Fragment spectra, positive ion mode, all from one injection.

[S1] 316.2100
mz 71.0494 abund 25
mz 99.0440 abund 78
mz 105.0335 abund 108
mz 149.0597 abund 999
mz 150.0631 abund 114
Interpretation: Ion C16H30NO5+, likely [M+NH4]+ of C16H26O5; structure open. This scan alone may not settle the call. Estimated probability 0.71. tR 2.6 min.

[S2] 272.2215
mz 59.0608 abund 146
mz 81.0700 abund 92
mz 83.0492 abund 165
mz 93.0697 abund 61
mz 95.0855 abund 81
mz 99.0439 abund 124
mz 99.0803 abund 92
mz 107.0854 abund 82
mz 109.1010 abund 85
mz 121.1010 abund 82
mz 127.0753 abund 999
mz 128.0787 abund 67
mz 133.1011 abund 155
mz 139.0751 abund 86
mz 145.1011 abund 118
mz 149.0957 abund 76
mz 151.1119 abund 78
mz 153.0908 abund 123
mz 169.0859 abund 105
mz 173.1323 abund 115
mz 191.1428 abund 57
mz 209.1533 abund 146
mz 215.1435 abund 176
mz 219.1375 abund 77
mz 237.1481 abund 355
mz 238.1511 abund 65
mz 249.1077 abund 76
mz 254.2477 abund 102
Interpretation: Ion C15H30NO3+, likely [M+NH4]+ of C15H26O3; structure open. Estimated probability 0.80. tR 2.6 min.

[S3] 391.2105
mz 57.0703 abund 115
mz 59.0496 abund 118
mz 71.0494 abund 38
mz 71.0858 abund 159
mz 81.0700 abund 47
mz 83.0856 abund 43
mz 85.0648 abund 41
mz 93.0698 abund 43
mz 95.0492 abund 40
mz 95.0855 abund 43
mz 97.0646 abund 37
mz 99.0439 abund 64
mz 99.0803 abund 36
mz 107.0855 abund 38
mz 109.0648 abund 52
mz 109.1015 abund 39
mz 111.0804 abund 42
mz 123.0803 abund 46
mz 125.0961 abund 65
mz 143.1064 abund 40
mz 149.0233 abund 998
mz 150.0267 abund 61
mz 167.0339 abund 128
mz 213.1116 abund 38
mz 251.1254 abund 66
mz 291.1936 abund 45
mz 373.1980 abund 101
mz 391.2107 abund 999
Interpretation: Tentative composition C20H32NaO6+. Estimated probability 0.67. tR 2.6 min.

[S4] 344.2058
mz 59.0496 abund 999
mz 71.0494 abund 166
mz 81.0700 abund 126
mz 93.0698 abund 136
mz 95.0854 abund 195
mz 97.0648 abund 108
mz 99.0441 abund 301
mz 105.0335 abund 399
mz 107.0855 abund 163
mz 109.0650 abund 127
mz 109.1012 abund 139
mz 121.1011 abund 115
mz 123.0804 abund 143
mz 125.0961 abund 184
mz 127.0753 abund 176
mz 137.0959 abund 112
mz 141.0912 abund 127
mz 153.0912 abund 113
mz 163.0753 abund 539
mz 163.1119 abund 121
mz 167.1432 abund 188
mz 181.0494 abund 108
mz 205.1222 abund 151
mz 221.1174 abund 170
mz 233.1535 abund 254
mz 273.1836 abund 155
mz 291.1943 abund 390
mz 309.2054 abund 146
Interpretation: Ion C17H30NO6+, likely [M+NH4]+ of C17H26O6; structure open. This scan alone may not settle the call. Estimated probability 0.83. tR 2.6 min.

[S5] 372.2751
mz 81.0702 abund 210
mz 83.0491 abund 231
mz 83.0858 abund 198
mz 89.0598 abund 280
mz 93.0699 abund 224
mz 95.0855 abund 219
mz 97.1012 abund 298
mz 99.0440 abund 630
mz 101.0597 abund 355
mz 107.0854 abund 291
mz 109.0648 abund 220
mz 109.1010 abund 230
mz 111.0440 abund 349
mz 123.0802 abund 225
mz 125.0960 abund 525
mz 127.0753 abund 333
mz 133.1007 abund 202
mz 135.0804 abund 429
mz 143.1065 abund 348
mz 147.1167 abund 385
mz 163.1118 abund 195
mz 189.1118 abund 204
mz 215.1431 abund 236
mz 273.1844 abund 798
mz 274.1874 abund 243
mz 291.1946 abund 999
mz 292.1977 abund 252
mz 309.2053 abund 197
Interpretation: Ion C20H38NO5+, likely [M+NH4]+ of C20H34O5; structure open. This scan alone may not settle the call. Estimated probability 0.74. tR 2.7 min.

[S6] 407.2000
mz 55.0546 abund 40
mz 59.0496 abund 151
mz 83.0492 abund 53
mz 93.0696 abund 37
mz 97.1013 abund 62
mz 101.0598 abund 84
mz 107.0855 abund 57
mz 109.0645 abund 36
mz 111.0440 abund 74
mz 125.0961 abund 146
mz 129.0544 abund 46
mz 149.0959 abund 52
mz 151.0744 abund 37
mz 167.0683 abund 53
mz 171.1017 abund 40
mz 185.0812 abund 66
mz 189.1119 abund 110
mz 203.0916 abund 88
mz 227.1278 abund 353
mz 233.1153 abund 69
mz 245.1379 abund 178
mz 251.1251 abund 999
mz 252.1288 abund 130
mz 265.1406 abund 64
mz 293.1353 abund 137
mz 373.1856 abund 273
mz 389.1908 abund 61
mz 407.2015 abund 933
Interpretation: By mass alone: 107.0855 C8H11+, 97.1013 C7H13+, 59.0496 C3H7O+. No formula scored well. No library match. tR 2.7 min.

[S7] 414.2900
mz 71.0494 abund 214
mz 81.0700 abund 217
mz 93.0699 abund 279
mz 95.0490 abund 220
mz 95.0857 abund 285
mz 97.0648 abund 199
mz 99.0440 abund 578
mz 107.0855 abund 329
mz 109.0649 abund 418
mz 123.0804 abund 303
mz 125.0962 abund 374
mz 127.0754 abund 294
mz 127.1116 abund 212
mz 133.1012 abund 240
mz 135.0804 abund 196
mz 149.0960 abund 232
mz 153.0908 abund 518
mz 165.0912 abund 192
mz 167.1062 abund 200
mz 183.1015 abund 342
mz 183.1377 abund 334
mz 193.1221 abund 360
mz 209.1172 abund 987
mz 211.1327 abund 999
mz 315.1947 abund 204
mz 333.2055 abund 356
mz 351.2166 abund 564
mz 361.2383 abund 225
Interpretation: By mass alone: 133.1012 C10H13+, 107.0855 C8H11+, 95.0857 C7H11+, 93.0699 C7H9+, 81.0700 C6H9+. No formula scored well. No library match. tR 2.7 min.

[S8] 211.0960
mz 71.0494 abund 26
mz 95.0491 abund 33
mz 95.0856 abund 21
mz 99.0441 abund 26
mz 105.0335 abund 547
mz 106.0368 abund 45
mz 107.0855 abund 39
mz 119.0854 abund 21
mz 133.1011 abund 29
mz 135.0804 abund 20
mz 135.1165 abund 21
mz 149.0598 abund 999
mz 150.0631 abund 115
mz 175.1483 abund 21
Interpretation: [M+H]+ of C11H14O4; a weak lead is 2-(2-Hydroxyethoxy)ethyl benzoate, O=C(OCCOCCO)c1ccccc1 or something close to it. Estimated probability 0.52. tR 2.7 min.
Candidates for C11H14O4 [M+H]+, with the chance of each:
2-(2-Hydroxyethoxy)ethyl benzoate, O=C(OCCOCCO)c1ccccc1 (0.44)
other (0.56)

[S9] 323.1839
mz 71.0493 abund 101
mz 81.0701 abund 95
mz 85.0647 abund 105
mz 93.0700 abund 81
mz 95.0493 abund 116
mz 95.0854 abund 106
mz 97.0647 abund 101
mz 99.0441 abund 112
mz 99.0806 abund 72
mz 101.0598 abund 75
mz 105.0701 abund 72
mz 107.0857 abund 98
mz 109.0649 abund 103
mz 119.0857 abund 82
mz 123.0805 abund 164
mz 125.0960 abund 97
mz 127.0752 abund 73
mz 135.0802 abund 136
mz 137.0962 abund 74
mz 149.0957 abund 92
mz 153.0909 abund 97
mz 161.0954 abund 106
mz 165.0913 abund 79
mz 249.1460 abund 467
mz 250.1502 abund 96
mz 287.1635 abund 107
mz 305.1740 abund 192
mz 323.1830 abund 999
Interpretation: Neutral losses: H2O to 305.1740, 2 H2O to 287.1635. Composition C18H27O5+; not identified further. This scan alone may not settle the call. Estimated probability 0.98. tR 2.7 min.

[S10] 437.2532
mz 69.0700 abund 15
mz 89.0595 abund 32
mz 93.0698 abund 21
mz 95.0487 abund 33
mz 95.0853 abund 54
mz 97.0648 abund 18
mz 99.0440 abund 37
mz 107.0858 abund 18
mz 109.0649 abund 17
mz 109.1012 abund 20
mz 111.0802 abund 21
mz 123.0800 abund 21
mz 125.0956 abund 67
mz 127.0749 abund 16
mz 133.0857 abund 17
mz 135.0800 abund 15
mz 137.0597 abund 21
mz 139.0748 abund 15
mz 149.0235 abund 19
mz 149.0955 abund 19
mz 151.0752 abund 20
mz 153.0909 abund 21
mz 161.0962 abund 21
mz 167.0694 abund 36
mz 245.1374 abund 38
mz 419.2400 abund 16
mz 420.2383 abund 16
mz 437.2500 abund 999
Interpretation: By mass alone: 109.1012 C8H13+, 107.0858 C8H11+, 95.0853 C7H11+, 93.0698 C7H9+, 89.0595 C4H9O2+. Commonly read as 89.0595 (polyethylene glycol unit), though other structures fit. Tentative formulas, best first: C24H37O7+, score 0.86. The first would be C24H36O7 as [M+H]+. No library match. tR 2.7 min.

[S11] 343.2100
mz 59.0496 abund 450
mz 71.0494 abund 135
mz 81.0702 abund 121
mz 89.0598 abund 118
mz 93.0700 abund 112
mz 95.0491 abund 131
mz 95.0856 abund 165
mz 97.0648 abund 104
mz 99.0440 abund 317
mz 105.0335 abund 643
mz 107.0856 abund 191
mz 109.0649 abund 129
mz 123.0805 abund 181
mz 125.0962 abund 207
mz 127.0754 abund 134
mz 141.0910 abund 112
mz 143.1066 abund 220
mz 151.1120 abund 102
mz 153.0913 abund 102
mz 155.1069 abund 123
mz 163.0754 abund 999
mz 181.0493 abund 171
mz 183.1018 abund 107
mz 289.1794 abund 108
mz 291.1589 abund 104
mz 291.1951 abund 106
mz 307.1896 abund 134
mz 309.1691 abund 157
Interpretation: Neutral losses: 2 H2O to 307.1896, 3 H2O to 289.1794. Tentative composition C18H31O6+. Estimated probability 0.78. tR 2.7 min.

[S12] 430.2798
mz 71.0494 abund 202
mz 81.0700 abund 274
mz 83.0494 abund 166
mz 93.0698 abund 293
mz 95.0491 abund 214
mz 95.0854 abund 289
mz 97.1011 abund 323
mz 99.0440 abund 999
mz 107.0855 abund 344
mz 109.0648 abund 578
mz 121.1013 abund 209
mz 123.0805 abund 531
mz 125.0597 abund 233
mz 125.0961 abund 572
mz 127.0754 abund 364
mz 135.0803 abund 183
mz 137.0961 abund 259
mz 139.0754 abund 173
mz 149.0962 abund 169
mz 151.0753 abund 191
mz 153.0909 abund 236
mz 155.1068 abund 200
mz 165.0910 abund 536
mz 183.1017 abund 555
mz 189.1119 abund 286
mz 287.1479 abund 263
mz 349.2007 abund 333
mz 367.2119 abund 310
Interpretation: Peaks explained: 109.0648 C7H9O+, 99.0440 C5H7O2+. Ion C22H40NO7+, likely [M+NH4]+ of C22H36O7; structure open. Estimated probability 0.89. tR 2.7 min.

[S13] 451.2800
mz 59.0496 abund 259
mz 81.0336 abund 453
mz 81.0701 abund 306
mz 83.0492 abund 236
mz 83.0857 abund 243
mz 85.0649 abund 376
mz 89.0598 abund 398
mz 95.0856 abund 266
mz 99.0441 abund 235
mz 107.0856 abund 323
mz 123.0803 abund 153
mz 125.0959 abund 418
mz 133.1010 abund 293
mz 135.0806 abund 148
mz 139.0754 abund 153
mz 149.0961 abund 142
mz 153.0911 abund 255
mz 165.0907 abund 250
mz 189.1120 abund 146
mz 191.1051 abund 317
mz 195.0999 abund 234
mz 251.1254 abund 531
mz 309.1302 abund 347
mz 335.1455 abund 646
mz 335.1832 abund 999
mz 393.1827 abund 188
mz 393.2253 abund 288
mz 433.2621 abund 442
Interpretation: By mass alone: 133.1010 C10H13+, 107.0856 C8H11+, 95.0856 C7H11+, 89.0598 C4H9O2+, 81.0701 C6H9+. Commonly read as 89.0598 (polyethylene glycol unit), though other structures fit. No formula scored well. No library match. tR 2.7 min.

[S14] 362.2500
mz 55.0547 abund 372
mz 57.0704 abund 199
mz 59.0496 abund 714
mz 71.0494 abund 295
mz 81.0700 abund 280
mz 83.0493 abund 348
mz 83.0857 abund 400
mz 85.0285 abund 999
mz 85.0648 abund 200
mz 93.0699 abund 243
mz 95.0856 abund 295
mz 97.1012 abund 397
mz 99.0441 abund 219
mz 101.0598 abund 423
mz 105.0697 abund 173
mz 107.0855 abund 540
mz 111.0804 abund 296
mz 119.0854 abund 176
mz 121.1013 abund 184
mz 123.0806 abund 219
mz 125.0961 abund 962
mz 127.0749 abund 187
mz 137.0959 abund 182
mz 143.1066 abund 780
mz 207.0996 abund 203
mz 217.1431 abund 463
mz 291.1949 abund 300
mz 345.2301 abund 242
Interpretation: By mass alone: 107.0855 C8H11+, 97.1012 C7H13+, 85.0285 C4H5O2+, 83.0857 C6H11+, 59.0496 C3H7O+. No formula scored well. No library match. tR 2.7 min.

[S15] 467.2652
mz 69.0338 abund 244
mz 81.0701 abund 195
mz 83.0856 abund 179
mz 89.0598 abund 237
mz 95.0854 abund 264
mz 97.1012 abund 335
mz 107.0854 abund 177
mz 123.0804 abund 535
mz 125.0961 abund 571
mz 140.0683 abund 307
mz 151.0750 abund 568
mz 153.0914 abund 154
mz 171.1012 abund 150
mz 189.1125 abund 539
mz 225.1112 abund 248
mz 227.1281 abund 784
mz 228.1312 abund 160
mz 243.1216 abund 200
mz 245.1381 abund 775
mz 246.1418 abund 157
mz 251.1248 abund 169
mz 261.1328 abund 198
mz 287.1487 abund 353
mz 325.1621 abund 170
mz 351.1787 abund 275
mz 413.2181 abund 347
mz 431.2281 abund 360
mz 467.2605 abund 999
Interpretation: By mass alone: 97.1012 C7H13+, 95.0854 C7H11+, 89.0598 C4H9O2+, 81.0701 C6H9+, 69.0338 C4H5O+. Commonly read as 89.0598 (polyethylene glycol unit), though other structures fit. Tentative formulas, best first: C25H39O8+, score 0.41. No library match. tR 2.7 min.

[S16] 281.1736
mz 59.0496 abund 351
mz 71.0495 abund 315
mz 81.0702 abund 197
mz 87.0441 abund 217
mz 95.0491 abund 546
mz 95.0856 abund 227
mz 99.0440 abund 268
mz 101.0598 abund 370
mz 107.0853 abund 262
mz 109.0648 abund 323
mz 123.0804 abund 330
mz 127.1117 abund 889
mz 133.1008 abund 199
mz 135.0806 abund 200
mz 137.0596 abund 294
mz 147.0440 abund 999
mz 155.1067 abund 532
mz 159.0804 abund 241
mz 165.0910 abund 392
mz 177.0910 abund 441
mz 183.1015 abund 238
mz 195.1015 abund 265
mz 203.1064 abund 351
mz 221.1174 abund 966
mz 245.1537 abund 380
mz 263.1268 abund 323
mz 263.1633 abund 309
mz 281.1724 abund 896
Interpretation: Neutral losses: H2O to 263.1633, 2 H2O to 245.1537. Tentative formulas, best first: C16H25O4+, score 0.87. The first would be C16H24O4 as [M+H]+. Under C16H25O4+: fragments: 221.1174 C13H17O3+, 147.0440 C9H7O2+. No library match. tR 2.7 min.

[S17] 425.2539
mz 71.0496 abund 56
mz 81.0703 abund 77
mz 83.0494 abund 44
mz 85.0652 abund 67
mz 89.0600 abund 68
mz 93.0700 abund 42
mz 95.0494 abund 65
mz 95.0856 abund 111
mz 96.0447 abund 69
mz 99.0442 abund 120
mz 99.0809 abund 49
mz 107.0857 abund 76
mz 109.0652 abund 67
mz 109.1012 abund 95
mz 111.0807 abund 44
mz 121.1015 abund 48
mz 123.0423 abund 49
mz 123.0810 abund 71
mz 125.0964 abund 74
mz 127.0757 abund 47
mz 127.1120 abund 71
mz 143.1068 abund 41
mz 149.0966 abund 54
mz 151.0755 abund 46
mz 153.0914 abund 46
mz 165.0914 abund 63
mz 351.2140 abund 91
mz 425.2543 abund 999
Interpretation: By mass alone: 125.0964 C8H13O+, 109.1012 C8H13+, 107.0857 C8H11+, 95.0856 C7H11+, 81.0703 C6H9+. Tentative formulas, best first: C24H33N4O3+, score 0.12. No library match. tR 2.7 min.

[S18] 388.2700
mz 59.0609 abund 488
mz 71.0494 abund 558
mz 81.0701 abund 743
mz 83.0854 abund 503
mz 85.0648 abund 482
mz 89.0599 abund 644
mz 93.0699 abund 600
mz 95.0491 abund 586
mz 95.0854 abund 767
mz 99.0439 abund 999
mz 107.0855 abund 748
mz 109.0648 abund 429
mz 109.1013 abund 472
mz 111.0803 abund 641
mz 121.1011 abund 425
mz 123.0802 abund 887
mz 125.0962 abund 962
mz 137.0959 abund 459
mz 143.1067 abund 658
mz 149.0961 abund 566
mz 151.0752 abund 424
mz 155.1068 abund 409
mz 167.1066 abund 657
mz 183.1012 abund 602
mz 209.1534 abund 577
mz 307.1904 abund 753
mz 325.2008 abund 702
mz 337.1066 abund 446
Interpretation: Tentative composition C20H38NO6+. This ion alone may not settle the call. Estimated probability 0.85. tR 2.7 min.

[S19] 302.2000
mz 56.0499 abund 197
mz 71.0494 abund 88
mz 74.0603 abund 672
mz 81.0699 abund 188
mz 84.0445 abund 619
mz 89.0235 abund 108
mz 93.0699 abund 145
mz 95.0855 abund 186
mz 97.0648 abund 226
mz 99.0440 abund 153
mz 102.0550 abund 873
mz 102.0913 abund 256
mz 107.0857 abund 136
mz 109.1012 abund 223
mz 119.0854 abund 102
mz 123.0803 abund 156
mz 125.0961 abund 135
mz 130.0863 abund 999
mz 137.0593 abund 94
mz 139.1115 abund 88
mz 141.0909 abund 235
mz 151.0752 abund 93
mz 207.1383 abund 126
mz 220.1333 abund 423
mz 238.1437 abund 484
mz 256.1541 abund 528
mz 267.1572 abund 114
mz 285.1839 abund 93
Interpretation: By mass alone: 109.1012 C8H13+, 102.0550 C4H8NO2+, 84.0445 C4H6NO+, 74.0603 C3H8NO+, 56.0499 C3H6N+. Commonly read as 84.0445 (glutamate or glutamine fragment), though other structures fit. No formula scored well. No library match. tR 2.7 min.

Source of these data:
Species: Homo sapiens
Instrument: Q Exactive
Study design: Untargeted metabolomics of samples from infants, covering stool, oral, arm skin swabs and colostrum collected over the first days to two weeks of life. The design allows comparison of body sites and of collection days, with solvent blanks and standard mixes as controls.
Material: oral cavity swab
Time: day 7
Extract: ethanol-water (9:1)
Method: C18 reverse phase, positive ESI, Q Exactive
Tags: SEED, untargeted metabolomics, fecal
